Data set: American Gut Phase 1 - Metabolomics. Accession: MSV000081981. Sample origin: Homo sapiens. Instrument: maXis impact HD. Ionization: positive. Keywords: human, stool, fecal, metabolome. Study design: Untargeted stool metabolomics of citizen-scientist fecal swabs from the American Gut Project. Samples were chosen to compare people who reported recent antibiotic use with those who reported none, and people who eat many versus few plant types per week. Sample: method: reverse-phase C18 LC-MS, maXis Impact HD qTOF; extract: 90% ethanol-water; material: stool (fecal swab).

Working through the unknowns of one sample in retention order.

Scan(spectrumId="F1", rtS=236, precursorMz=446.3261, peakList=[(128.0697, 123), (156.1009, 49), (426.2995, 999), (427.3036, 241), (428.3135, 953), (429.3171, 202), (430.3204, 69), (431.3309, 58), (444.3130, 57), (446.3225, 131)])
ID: Ion formula C27H44NO4+; adduct and structure open.

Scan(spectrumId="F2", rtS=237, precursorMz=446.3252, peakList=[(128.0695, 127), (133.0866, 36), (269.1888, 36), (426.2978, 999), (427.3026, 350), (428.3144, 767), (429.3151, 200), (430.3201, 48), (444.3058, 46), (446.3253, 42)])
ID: Ion formula C27H44NO4+; adduct and structure open. Likely class: Steroids and steroid derivatives. Confidence 1.00.
Peak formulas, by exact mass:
- 446.3253 C27H44NO4+ precursor
- 428.3144 C27H42NO3+ (loss of H2O)
- 128.0695 C6H10NO2+

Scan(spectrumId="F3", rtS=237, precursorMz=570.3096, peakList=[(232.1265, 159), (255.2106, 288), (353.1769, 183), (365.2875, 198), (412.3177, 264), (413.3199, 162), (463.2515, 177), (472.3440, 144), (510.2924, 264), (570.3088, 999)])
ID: Best ion formula, uncertain: C29H48NO8S+. This scan alone may not settle the call. Confidence 0.67.
Peak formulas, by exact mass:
- 570.3088 C29H48NO8S+ precursor
- 463.2515 C25H37NO7+•
- 412.3177 C27H42NO2+
- 365.2875 C19H41O6+
- 353.1769 C19H29O4S+
- 255.2106 C16H31S+
- 232.1265 C15H20S+•

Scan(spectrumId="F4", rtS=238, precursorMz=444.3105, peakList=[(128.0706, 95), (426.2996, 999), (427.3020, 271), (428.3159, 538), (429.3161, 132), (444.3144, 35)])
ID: Likely formula C27H41NO4 ([M+H]+, ion C27H42NO4+). This scan alone may not settle the call. Confidence 0.87.
Peak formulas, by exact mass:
- 426.2996 C27H40NO3+ (loss of H2O)
- 128.0706 C6H10NO2+

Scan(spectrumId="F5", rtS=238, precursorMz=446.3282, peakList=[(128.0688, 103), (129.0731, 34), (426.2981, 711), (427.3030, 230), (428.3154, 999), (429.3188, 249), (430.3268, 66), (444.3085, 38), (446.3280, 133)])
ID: Ion formula C27H44NO4+; adduct and structure open.

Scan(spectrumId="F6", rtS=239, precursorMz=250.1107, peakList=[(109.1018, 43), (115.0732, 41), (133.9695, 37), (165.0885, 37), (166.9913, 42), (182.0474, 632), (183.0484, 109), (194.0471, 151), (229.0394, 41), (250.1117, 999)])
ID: Likely formula C11H15N5S ([M+H]+, ion C11H16N5S+). This scan alone may not settle the call. Confidence 0.83.
Candidates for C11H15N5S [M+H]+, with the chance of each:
- N-(3-methylbut-2-enyl)-2-methylsulfanyl-7H-purin-6-amine, CSc1nc(NCC=C(C)C)c2[nH]cnc2n1: 0.49
- something else: 0.51
Peak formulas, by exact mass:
- 250.1117 C11H16N5S+ precursor
- 194.0471 C7H8N5S+ (loss of C4H8)
- 182.0474 C6H8N5S+ (loss of C5H8)

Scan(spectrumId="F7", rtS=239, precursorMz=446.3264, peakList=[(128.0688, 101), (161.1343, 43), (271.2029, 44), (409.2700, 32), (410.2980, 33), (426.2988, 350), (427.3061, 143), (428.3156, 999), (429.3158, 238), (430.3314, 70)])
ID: Ion formula C27H44NO4+; adduct and structure open. This scan alone may not settle the call.

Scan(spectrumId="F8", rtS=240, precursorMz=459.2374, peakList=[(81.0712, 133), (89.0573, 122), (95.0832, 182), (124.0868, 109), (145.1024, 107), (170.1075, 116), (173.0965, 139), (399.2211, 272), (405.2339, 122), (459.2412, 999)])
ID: No formula scored well. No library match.

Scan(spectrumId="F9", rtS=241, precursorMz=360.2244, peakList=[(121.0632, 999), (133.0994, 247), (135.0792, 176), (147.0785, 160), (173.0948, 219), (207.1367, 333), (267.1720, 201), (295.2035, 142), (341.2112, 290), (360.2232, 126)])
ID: Low-mass fragments fit 133.0994 C10H13+. No formula scored well. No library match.

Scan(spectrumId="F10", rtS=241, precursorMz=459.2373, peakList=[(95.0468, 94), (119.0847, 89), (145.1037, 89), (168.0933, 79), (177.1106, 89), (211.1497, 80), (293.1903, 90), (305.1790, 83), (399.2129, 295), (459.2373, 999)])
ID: Best ion formula, uncertain: C26H35O7+. This scan alone may not settle the call.

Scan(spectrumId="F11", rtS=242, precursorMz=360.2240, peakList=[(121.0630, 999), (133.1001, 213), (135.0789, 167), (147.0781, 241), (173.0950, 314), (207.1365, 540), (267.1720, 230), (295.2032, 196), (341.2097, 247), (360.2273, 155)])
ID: Low-mass fragments fit 133.1001 C10H13+. No formula scored well. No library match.

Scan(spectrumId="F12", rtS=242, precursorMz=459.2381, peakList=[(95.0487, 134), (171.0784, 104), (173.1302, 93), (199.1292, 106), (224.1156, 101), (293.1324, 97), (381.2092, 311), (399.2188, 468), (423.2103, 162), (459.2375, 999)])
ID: Low-mass fragments fit 95.0487 C6H7O+. No formula scored well. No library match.

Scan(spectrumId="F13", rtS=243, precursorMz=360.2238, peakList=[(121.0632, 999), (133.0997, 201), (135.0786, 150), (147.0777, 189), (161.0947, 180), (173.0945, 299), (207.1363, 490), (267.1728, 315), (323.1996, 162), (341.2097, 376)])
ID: Low-mass fragments fit 133.0997 C10H13+. No formula scored well. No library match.

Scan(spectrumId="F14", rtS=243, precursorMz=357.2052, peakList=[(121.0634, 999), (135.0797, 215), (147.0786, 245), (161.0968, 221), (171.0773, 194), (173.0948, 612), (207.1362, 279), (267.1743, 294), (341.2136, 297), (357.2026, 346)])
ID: Likely formula C22H28O4 ([M+H]+, ion C22H29O4+). This scan alone may not settle the call. Confidence 0.78.
Candidates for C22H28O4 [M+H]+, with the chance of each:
- CC(=O)C1(OC=O)CCC2C3CCC4=CC(=O)C=CC4(C)C3CCC21C: 0.12
- CC12CC(O)C3(C)C(CCC4=CC(=O)C=CC43C)C1CC=C2C(=O)CO: 0.08
- CC12C=CC(=O)C=C1CCC1C2CCC2(C)C(C(=O)COC=O)CCC12: 0.05
- something else: 0.75
Peak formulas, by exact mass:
- 357.2026 C22H29O4+ precursor
- 207.1362 C13H19O2+
- 173.0948 C12H13O+
- 147.0786 C10H11O+
- 135.0797 C9H11O+
- 121.0634 C8H9O+

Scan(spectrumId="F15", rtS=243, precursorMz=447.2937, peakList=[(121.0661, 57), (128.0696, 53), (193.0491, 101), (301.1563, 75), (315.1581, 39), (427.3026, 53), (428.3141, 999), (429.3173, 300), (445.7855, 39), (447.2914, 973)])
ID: Best ion formula, uncertain: C21H44NaO8+. This ion alone may not settle the call. Much of the strong signal is not assigned to this ion.
